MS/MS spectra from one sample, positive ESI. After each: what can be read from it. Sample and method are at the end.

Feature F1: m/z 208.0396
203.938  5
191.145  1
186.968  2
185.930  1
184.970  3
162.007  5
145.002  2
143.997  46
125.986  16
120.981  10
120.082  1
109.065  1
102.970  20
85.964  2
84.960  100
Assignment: Reads as calcium adduct ion (CaC7H10N3O2+). Observed at 3.2 min.

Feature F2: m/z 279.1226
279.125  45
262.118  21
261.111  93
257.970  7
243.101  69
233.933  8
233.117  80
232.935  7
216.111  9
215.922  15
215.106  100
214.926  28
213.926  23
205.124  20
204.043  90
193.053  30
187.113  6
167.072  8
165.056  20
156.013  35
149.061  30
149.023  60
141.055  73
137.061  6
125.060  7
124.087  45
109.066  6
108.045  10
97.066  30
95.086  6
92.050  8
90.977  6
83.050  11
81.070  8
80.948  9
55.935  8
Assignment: Ion C15H19O5+, likely [M+H]+ of C15H18O5; structure open. Observed at 3.1 min.
Assigned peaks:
  m/z 81.070 C6H9+
  m/z 83.050 C5H7O+
  m/z 95.086 C7H11+
  m/z 97.066 C6H9O+
  m/z 109.066 C7H9O+
  m/z 125.060 C7H9O2+
  m/z 141.055 C7H9O3+
  m/z 149.023 C8H5O3+
  m/z 187.113 C13H15O+
  m/z 215.106 C14H15O2+
  m/z 233.117 C14H17O3+
  m/z 243.101 C15H15O3+
  m/z 261.111 C15H17O4+
  m/z 262.118 C15H18O4+•
  m/z 279.125 C15H19O5+ (precursor)

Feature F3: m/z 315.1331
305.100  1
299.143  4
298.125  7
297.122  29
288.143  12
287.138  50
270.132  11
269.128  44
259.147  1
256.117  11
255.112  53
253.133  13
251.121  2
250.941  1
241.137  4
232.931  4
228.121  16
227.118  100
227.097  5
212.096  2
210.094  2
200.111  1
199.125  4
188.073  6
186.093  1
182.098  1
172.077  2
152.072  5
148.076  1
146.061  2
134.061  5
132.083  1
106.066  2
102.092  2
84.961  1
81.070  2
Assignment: Ion C17H19N2O4+, likely [M+H]+ of C17H18N2O4; structure open. Class: Tetrapyrroles and derivatives. Observed at 3.1 min.
Candidates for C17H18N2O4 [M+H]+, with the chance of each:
  C=CC1=C(C)C(=O)NC1=Cc1[nH]c(C=O)c(CCC(=O)O)c1C, p=27%
  C=CC1=C(C)C(=Cc2[nH]c(C=O)c(CCC(=O)O)c2C)NC1=O, p=6%
  something else, p=67%
Assigned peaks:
  m/z 227.118 C14H15N2O+
  m/z 253.133 C16H17N2O+
  m/z 255.112 C15H15N2O2+
  m/z 269.128 C16H17N2O2+
  m/z 287.138 C16H19N2O3+
  m/z 297.122 C17H17N2O3+

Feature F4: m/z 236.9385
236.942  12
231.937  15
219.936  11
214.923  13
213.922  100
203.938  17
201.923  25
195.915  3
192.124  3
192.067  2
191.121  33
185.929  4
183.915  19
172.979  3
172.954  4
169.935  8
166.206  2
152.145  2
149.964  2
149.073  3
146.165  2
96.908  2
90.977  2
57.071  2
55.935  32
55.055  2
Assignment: Reads as inorganic or metal-containing ion. Observed at 3.1 min.

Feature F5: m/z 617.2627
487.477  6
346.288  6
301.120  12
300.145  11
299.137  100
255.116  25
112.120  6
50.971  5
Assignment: Ion C33H37N4O8+, likely [M+H]+ of C33H36N4O8; structure open. Class: Tetrapyrroles and derivatives. Observed at 3.0 min.
Candidates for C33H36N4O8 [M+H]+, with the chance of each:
  C=CC1=C(C)C(=Cc2[nH]c(Cc3[nH]c(C=C4NC(=O)C(C)C4=CC(=O)O)c(C)c3CCC(=O)O)c(CCC(=O)O)c2C)NC1=O (in silico), p=8%
  C=CC1=C(C)C(=O)NC1=Cc1[nH]c(Cc2[nH]c(C=C3NC(=O)C(CC(=O)O)=C3C)c(C)c2CCC(=O)O)c(CCC(=O)O)c1C (in silico), p=3%
  CC(=O)c1c(O)[nH]c(C=C2N=C(CC3=NC(=Cc4[nH]c(O)c(C(C)=O)c4C)C(C)=C3CCC(=O)O)C(CCC(=O)O)=C2C)c1C, p=3%
  something else, p=86%
Assigned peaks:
  m/z 255.116 C20H15+
  m/z 299.137 C17H19N2O3+
  m/z 300.145 C14H22NO6+

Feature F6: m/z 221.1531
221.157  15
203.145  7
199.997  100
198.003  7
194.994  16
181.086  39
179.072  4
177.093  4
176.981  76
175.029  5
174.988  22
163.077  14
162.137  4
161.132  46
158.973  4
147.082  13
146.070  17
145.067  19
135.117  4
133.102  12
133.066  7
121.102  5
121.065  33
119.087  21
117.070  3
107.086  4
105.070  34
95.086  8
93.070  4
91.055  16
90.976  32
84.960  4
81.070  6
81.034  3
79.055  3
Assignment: Tentative composition C14H21O2+. Much of the strong signal is not assigned to this ion. Observed at 3.0 min.

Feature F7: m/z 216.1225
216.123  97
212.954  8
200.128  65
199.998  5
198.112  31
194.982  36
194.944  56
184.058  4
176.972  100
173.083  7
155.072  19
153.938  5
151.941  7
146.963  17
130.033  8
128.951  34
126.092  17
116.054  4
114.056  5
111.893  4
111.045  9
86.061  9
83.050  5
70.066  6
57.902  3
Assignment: Tentative composition C10H18NO4+. This scan alone may not settle the call. Much of the strong signal is not assigned to this ion. Observed at 3.1 min.

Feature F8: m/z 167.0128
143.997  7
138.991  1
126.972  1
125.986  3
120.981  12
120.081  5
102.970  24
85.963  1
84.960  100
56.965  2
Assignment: Reads as inorganic or metal-containing ion. Observed at 3.1 min.

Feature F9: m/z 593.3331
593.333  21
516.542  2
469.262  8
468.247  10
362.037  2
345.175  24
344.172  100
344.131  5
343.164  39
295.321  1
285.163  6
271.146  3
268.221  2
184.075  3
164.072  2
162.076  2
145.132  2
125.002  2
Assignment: Ion C33H45N4O6+, likely [M+H]+ of C33H44N4O6; structure open. Class: Tetrapyrroles and derivatives. Observed at 3.1 min.
Candidates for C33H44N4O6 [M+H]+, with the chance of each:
  CCC1=C(C)C(Cc2[nH]c(C=C3N=C(CC4NC(=O)C(C)C4CC)C(C)=C3CCC(=O)O)c(CCC(=O)O)c2C)NC1=O (in silico), p=16%
  something else, p=84%
Assigned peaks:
  m/z 285.163 C22H21+
  m/z 343.164 C19H23N2O4+
  m/z 344.172 C19H24N2O4+•
  m/z 468.247 C26H34N3O5+
  m/z 593.333 C33H45N4O6+ (precursor)

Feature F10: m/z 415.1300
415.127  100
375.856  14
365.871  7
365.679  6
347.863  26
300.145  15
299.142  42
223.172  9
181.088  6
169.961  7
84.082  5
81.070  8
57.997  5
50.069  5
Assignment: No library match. Formula: undetermined. Low-mass fragments fit 84.082 C5H10N+, 81.070 C6H9+. Observed at 3.1 min.

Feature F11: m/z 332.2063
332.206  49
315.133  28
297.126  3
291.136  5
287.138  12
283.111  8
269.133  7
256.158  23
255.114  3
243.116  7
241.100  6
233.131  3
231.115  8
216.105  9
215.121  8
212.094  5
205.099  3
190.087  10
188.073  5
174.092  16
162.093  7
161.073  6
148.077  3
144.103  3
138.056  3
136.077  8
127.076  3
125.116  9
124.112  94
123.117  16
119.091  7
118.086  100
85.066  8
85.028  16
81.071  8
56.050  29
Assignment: Ion C16H30NO6+, likely [M+H]+ of C16H29NO6; structure open. This scan alone may not settle the call. Observed at 3.1 min.
Assigned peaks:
  m/z 56.050 C3H6N+
  m/z 81.071 C6H9+
  m/z 85.028 C4H5O2+
  m/z 85.066 C5H9O+
  m/z 118.086 C5H12NO2+
  m/z 123.117 C9H15+
  m/z 124.112 C8H14N+
  m/z 174.092 C11H12NO+
  m/z 332.206 C16H30NO6+ (precursor)

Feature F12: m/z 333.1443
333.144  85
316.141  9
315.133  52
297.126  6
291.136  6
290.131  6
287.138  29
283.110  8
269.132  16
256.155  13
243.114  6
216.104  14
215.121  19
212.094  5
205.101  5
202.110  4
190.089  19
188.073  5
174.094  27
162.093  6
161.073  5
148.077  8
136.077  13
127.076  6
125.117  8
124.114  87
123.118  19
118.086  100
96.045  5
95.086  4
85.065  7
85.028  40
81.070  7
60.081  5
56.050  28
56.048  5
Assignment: Tentative composition C17H21N2O5+. Another ion of the same compound would help confirm this. Observed at 3.2 min.
Assigned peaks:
  m/z 56.050 C3H6N+
  m/z 60.081 C3H10N+
  m/z 81.070 C6H9+
  m/z 85.028 C4H5O2+
  m/z 85.065 C5H9O+
  m/z 95.086 C7H11+
  m/z 96.045 C5H6NO+
  m/z 118.086 C5H12NO2+
  m/z 127.076 C7H11O2+
  m/z 205.101 C16H13+
  m/z 243.114 C14H15N2O2+
  m/z 283.110 C16H15N2O3+
  m/z 287.138 C16H19N2O3+
  m/z 315.133 C17H19N2O4+
  m/z 333.144 C17H21N2O5+ (precursor)

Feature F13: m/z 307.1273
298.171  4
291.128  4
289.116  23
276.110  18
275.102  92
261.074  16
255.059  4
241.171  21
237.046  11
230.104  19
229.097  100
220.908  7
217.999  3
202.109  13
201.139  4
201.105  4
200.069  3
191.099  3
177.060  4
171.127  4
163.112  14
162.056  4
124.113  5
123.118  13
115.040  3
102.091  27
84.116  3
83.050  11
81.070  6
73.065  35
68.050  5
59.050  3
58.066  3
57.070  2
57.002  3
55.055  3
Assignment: Ion C15H19N2O5+, likely [M+H]+ of C15H18N2O5; structure open. This scan alone may not settle the call. Observed at 3.1 min.
Assigned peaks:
  m/z 68.050 C4H6N+
  m/z 73.065 C4H9O+
  m/z 81.070 C6H9+
  m/z 83.050 C5H7O+
  m/z 102.091 C5H12NO+
  m/z 124.113 C8H14N+
  m/z 163.112 C11H15O+
  m/z 201.139 C13H17N2+
  m/z 202.109 C12H14N2O+•
  m/z 229.097 C13H13N2O2+
  m/z 230.104 C10H16NO5+
  m/z 261.074 C14H13O5+
  m/z 275.102 C14H15N2O4+
  m/z 276.110 C14H16N2O4+•
  m/z 289.116 C15H17N2O4+

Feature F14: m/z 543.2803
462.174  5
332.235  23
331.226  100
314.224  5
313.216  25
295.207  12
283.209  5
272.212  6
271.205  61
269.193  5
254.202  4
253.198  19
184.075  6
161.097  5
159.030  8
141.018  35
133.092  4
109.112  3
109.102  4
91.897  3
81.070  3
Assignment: Ion C27H43O11+, likely [M+H]+ of C27H42O11; structure open. Class: Steroids and steroid derivatives. Observed at 3.1 min.
Candidates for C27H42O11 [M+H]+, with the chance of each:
  Cortolone-3-glucuronide, CC12CC(OC3OC(C(=O)O)C(O)C(O)C3O)CCC1CCC1C2C(=O)CC2(C)C1CCC2(O)C(O)CO, p=49%
  CC12CCC(OC3OC(C(=O)O)C(O)C(O)C3O)CC1CCC1C2C(=O)CC2(C)C1CCC2(O)C(O)CO, p=12%
  something else, p=39%
Assigned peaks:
  m/z 109.102 C8H13+
  m/z 141.018 C6H5O4+
  m/z 271.205 C19H27O+
  m/z 295.207 C21H27O+
  m/z 313.216 C21H29O2+
  m/z 331.226 C21H31O3+
  m/z 332.235 C21H32O3+•

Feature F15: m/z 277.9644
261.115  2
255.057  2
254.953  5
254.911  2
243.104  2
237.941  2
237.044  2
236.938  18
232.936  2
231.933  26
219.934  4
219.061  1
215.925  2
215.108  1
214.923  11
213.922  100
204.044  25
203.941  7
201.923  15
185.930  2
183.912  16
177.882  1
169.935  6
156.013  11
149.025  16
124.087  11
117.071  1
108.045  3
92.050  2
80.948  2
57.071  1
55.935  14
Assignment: Reads as inorganic or metal-containing ion. Observed at 3.1 min.

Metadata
Sample origin: Homo sapiens
Mass spectrometer: Q Exactive
Preparation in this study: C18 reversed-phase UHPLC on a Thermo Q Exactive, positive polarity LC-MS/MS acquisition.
Material: blood plasma
Method: C18 RP-UHPLC, positive mode, Q Exactive
Title: ONR HumanStudy
Repository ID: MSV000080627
